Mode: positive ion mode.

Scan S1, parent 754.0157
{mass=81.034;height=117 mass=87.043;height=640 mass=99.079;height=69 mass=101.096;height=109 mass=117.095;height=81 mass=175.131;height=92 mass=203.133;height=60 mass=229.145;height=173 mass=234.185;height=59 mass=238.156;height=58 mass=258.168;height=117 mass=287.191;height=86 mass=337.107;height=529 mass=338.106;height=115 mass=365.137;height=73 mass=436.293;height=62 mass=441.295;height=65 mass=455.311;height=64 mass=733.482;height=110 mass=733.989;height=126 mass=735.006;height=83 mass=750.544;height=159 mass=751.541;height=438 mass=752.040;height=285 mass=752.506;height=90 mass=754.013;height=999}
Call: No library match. No confident formula. Fragments with one fitting formula: 101.096 C6H13O+, 87.043 C4H7O2+, 81.034 C5H5O+. Eluted at 8.7 min.

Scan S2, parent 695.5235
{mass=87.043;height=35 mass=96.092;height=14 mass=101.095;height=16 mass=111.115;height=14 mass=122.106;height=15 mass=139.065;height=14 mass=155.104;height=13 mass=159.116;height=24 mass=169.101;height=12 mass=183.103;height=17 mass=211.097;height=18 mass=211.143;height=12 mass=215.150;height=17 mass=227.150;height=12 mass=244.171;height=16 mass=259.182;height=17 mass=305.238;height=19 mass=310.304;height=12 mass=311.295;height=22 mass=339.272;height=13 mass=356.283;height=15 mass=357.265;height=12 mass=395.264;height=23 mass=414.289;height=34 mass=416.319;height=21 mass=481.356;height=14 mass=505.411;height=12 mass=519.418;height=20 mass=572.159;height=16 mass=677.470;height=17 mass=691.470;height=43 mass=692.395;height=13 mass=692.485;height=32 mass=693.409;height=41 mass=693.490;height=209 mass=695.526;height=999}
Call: Composition C42H72NaO6+; not identified further. This ion alone may not settle the call. Eluted at 8.6 min.

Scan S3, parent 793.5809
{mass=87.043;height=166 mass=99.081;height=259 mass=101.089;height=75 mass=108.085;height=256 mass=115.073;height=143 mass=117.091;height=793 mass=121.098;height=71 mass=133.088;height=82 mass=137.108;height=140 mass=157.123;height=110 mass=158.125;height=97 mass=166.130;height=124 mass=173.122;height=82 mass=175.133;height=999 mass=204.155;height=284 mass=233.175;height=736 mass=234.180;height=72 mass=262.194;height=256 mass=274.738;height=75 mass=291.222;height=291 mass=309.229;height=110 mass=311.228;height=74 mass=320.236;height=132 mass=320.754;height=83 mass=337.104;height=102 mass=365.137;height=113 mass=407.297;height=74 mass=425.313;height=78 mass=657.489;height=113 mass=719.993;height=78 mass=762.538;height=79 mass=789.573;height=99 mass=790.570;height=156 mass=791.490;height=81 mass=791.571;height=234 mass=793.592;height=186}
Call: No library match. No confident formula. Fragments with one fitting formula: 137.108 C8H13N2+, 117.091 C6H13O2+, 87.043 C4H7O2+. Eluted at 8.7 min.

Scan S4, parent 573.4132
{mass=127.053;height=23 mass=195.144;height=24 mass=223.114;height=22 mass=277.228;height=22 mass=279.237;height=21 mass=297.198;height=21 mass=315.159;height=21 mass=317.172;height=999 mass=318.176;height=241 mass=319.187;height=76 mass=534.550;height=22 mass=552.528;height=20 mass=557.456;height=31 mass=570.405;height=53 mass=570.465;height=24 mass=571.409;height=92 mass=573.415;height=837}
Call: Tentative composition C35H57O6+. A better scan would help confirm this. Eluted at 8.6 min.

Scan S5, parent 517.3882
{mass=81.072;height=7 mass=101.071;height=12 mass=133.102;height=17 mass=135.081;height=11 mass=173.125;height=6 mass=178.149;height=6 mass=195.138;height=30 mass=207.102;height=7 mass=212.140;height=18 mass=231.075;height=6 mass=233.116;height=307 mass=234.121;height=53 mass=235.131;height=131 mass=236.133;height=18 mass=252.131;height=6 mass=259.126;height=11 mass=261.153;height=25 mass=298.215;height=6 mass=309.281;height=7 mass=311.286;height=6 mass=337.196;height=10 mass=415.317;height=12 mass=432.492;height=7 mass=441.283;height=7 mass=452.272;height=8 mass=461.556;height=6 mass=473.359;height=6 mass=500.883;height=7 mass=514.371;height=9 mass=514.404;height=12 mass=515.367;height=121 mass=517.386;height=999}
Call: Ion C30H54NaO5+, likely [M+Na]+ of C30H54O5; structure open. A better scan would help confirm this. Confidence 0.75. Eluted at 8.8 min.
Assigned peaks: 133.102 = C10H13+; 195.138 = C12H19O2+; 235.131 = C12H20NaO3+; 415.317 = C25H44NaO3+; 517.386 = C30H54NaO5+ (precursor)

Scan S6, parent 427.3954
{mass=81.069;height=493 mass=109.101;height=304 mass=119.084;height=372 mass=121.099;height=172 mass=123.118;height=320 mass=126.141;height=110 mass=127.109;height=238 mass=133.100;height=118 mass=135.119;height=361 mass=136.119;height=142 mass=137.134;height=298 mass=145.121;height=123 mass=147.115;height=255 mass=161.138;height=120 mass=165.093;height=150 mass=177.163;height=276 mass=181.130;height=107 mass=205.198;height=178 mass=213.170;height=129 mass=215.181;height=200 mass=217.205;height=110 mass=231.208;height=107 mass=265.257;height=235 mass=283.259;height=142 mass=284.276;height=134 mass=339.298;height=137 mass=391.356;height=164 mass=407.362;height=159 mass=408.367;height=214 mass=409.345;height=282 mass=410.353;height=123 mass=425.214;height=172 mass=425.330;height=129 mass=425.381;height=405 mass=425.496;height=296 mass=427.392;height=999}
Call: Composition C30H51O+; not identified further. A better scan would help confirm this. Eluted at 8.7 min.

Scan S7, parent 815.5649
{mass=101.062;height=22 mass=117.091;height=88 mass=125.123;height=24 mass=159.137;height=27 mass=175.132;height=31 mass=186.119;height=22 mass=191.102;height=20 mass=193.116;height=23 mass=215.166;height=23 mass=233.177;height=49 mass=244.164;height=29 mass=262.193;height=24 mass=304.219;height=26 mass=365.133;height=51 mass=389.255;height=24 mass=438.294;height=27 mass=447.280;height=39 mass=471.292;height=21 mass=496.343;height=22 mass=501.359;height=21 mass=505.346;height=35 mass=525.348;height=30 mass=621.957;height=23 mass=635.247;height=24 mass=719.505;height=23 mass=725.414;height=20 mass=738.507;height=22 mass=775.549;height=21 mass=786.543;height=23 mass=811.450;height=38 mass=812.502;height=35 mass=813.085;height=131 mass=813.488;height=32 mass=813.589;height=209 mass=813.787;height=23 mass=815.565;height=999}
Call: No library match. No confident formula. Fragments with one fitting formula: 117.091 C6H13O2+. Eluted at 8.7 min.

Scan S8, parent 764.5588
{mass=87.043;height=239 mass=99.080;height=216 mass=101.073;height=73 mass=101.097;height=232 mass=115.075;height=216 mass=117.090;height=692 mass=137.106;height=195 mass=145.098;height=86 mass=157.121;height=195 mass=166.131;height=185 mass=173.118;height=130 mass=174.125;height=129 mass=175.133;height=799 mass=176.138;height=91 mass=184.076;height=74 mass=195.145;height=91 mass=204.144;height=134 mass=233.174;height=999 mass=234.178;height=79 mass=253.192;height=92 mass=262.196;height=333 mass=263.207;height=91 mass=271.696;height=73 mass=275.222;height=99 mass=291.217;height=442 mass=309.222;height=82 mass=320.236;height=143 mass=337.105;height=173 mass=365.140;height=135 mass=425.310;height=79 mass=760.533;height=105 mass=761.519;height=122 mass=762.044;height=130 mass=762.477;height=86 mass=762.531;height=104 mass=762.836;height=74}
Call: Tentatively the lipid PC 36:4 (C44H80NO8P, [M+H-H2O]+). A better scan would help confirm this. Confidence 0.68. Eluted at 8.6 min.
Assigned peaks: 87.043 = C4H7O2+; 99.080 = C6H11O+; 101.097 = C6H13O+; 115.075 = C6H11O2+; 117.090 = C6H13O2+; 175.133 = C9H19O3+; 184.076 = C12H10NO+; 233.174 = C12H25O4+; 253.192 = C12H30O3P+; 275.222 = C15H31O4+; 309.222 = C22H29O+

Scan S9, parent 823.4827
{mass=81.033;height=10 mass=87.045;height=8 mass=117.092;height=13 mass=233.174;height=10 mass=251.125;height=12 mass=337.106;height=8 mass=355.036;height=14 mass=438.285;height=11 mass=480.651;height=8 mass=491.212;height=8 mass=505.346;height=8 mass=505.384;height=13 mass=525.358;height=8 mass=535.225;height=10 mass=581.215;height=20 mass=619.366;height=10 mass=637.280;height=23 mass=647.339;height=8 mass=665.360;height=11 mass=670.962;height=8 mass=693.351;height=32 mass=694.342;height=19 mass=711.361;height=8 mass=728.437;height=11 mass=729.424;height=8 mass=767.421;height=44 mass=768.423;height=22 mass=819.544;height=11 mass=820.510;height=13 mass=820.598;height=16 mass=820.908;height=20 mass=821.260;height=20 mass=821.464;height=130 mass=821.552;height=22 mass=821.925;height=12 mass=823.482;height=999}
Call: Composition C42H72NaO14+; not identified further. A better scan would help confirm this. Eluted at 8.7 min.

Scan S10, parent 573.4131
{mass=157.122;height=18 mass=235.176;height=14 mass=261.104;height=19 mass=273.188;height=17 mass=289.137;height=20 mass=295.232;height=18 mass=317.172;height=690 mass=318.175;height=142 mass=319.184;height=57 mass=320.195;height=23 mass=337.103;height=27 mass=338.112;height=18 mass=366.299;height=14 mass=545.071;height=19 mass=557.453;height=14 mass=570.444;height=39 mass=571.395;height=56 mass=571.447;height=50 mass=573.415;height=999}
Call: Ion C33H58NaO6+, likely [M+Na]+ of C33H58O6; structure open. Confidence 0.76. Eluted at 8.7 min.
Assigned peaks: 317.172 = C17H26NaO4+; 573.415 = C33H58NaO6+ (precursor)

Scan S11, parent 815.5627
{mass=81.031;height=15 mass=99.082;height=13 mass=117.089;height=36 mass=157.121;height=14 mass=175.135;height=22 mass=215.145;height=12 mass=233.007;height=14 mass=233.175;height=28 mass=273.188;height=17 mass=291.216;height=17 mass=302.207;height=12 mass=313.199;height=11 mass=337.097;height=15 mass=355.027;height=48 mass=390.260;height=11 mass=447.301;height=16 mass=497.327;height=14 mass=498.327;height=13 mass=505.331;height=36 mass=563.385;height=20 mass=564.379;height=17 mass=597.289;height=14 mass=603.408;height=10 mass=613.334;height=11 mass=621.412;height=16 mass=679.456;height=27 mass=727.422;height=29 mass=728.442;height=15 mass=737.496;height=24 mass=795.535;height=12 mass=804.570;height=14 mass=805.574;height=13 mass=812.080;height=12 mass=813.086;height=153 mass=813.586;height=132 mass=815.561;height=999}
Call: Tentative composition C42H82NNaO10P+. The selected precursor is its M+1 isotope peak. Eluted at 8.7 min.

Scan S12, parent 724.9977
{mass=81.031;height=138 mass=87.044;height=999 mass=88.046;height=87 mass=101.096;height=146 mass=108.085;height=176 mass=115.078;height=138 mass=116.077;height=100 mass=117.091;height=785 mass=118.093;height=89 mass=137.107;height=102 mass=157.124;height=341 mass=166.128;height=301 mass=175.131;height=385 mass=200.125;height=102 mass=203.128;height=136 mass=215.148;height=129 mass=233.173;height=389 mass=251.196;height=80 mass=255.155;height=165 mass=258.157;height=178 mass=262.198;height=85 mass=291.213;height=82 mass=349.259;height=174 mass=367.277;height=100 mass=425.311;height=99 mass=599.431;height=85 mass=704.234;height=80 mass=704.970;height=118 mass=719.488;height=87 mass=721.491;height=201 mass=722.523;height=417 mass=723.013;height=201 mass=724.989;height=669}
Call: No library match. No confident formula. Fragments with one fitting formula: 137.107 C8H13N2+, 117.091 C6H13O2+, 87.044 C4H7O2+. Eluted at 8.6 min.

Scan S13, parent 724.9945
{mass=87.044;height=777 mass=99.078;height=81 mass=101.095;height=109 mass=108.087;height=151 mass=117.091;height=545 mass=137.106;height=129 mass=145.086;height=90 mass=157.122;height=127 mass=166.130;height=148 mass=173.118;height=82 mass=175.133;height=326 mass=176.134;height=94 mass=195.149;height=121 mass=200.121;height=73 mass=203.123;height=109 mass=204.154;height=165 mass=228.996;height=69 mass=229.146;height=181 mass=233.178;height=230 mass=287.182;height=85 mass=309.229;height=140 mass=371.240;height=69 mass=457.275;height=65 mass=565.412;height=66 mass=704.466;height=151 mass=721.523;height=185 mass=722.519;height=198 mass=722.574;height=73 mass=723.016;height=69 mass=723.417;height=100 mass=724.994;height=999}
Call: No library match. No confident formula. Fragments with one fitting formula: 173.118 C9H17O3+, 145.086 C7H13O3+, 137.106 C8H13N2+, 117.091 C6H13O2+, 87.044 C4H7O2+. Eluted at 8.6 min.

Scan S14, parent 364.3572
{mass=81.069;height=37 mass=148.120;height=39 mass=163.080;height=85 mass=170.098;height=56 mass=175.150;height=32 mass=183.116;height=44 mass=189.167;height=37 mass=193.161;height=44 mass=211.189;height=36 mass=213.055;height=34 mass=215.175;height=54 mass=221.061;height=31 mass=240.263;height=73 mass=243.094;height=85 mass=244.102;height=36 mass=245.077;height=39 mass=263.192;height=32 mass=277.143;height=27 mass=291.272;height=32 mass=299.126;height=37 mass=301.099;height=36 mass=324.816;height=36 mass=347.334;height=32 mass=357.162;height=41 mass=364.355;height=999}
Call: Tentative composition C24H46NO+. A better scan would help confirm this. Eluted at 8.6 min.

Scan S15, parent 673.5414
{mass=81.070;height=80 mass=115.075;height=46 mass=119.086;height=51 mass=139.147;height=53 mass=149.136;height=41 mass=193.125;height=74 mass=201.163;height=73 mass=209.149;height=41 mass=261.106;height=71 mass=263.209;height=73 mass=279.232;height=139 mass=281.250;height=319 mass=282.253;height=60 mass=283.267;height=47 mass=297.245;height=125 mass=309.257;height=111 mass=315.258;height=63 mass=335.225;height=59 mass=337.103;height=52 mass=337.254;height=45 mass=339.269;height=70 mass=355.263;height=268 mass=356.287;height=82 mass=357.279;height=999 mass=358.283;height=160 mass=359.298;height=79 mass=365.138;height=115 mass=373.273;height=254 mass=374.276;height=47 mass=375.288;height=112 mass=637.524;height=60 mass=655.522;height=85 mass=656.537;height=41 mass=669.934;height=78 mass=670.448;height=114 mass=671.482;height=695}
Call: Ion C42H73O6+, likely [M+H]+ of C42H72O6; structure open. Confidence 0.88. Eluted at 8.6 min.
Assigned peaks: 81.070 = C6H9+; 115.075 = C6H11O2+; 201.163 = C15H21+; 279.232 = C18H31O2+; 309.257 = C23H33+; 339.269 = C24H35O+; 355.263 = C24H35O2+; 357.279 = C24H37O2+; 373.273 = C24H37O3+; 375.288 = C24H39O3+

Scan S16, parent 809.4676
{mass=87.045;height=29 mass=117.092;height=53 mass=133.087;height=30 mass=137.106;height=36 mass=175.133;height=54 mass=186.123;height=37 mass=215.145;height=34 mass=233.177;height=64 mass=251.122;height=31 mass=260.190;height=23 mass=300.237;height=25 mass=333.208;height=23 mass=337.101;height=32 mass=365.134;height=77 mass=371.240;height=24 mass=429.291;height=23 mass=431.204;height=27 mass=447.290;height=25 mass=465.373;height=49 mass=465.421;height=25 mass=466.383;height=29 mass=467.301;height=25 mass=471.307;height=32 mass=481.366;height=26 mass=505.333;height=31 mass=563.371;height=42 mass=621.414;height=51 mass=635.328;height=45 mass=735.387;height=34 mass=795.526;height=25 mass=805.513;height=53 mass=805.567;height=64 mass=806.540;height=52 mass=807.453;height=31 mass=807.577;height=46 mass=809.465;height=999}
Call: Tentative composition C43H69O14+. A better scan would help confirm this. Eluted at 8.7 min.

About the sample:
Species: Homo sapiens
MS platform: maXis
Study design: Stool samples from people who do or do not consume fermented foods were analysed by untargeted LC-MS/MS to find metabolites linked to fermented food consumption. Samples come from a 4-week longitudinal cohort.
Material: feces
Dataset: Danone fermentation study
MassIVE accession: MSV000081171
